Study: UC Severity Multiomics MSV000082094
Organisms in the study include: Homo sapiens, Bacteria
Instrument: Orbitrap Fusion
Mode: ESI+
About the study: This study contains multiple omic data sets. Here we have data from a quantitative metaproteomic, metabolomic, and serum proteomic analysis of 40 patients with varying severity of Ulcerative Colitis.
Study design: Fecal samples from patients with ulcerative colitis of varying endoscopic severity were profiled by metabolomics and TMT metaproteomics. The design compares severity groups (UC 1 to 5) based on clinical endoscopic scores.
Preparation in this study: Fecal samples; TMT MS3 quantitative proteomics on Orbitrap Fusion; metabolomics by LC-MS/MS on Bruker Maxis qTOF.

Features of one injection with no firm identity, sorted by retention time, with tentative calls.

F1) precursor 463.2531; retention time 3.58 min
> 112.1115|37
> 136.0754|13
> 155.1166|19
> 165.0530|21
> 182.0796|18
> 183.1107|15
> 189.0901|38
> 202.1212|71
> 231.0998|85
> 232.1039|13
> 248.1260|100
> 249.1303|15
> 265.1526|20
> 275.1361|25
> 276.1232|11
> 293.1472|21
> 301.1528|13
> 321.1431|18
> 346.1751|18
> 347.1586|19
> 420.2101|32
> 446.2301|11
Ion C23H35N4O6+, likely [M+H]+ of C23H34N4O6; structure open.
Annotated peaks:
  112.1115 C7H14N+
  136.0754 C8H10NO+
  155.1166 C8H15N2O+
  165.0530 C7H7N3O2+•
  189.0901 C12H13O2+
  202.1212 C13H16NO+
  248.1260 C12H16N4O2+•
  276.1232 C15H18NO4+ loss of C8H17N3O2
  301.1528 C17H21N2O3+ loss of C6H14N2O3
  321.1431 C16H21N2O5+ loss of C7H14N2O
  346.1751 C18H24N3O4+ loss of C5H11NO2
  347.1586 C18H23N2O5+ loss of C5H12N2O
  420.2101 C21H30N3O6+ loss of C2H5N

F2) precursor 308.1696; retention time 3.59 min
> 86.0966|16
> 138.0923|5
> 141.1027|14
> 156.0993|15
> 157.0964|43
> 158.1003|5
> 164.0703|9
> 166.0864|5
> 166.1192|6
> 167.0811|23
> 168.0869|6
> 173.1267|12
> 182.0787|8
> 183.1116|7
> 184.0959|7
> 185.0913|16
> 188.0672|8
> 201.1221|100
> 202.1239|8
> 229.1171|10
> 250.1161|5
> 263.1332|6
Ion formula probably C13H26NO7+. The call may need more than this one scan.

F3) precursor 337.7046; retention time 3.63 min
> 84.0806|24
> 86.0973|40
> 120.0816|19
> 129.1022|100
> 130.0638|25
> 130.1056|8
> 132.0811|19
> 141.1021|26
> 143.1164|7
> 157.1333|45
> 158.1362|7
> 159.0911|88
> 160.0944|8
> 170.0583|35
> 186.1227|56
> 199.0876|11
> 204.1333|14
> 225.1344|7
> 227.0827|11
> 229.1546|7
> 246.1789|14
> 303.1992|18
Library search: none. Formula: undetermined. Fragments with one fitting formula: 132.0811 C9H10N+, 129.1022 C6H13N2O+, 84.0806 C5H10N+. Often a marker: 84.0806 (lysine or pipecolate immonium); isomers are possible.

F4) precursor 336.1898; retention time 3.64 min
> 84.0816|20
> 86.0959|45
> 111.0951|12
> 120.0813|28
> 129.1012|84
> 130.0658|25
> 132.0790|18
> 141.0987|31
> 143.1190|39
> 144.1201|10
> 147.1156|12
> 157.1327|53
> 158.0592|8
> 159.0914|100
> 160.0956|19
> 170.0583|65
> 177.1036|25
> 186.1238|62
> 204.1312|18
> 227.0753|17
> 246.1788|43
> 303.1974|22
Ion C17H26N3O4+, likely [M+H]+ of C17H25N3O4; structure open. A better scan would help confirm this.
Possible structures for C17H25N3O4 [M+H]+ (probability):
  Phe-Gly-Ile, CCC(C)C(NC(=O)CNC(=O)C(N)Cc1ccccc1)C(=O)O, p=0.15
  Phe-Gly-Leu, CC(C)CC(NC(=O)CNC(=O)C(N)Cc1ccccc1)C(=O)O, p=0.08
  Phe-Ile-Gly, CCC(C)C(NC(=O)C(N)Cc1ccccc1)C(=O)NCC(=O)O, p=0.05
  Phe-Ala-Val, CC(NC(=O)C(N)Cc1ccccc1)C(=O)NC(C(=O)O)C(C)C, p=0.05
  Phe-Leu-Gly, CC(C)CC(NC(=O)C(N)Cc1ccccc1)C(=O)NCC(=O)O, p=0.04
  not listed, p=0.63
Annotated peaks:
  86.0959 C5H12N+
  120.0813 C8H10N+
  129.1012 C6H13N2O+
  147.1156 C11H15+ loss of C6H11N3O4
  157.1327 C8H17N2O+ loss of C9H9NO3
  158.0592 C10H8NO+ loss of C7H18N2O3
  159.0914 C10H11N2+ loss of C7H15NO4
  186.1238 C8H16N3O2+ loss of C9H10O2

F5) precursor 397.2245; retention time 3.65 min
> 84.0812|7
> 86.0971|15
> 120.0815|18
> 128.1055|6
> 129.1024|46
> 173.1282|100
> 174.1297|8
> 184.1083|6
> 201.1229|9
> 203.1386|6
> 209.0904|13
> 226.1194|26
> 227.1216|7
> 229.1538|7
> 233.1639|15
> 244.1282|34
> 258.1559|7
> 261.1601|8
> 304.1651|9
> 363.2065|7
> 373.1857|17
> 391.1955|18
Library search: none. Formula: undetermined. Fragments with one fitting formula: 173.1282 C8H17N2O2+, 129.1024 C6H13N2O+.

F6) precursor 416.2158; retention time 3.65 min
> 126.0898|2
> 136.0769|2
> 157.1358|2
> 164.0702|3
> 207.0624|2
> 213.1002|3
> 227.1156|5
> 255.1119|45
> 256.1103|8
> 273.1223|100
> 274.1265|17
Ion formula probably C22H30N3O5+.
Annotated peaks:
  255.1119 C15H15N2O2+ loss of C7H15NO3
  256.1103 C19H14N+ loss of C3H16N2O5
  273.1223 C15H17N2O3+ loss of C7H13NO2

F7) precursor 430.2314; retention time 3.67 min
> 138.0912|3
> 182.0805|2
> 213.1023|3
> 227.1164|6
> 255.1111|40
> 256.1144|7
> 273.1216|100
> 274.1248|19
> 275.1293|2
Ion C23H32N3O5+, likely [M+H]+ of C23H31N3O5; structure open.
Annotated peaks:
  227.1164 C14H15N2O+
  255.1111 C15H15N2O2+ loss of C8H17NO3
  273.1216 C15H17N2O3+ loss of C8H15NO2

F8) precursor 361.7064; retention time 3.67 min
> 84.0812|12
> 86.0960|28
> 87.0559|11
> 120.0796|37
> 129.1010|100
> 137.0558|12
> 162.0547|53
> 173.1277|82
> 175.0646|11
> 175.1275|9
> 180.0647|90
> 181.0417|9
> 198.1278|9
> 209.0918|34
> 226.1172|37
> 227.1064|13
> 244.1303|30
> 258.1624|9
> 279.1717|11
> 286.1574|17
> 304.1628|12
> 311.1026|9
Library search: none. Formula: undetermined. Fragments with one fitting formula: 86.0960 C5H12N+. Often a marker: 86.0960 (leucine or isoleucine immonium); isomers are possible.
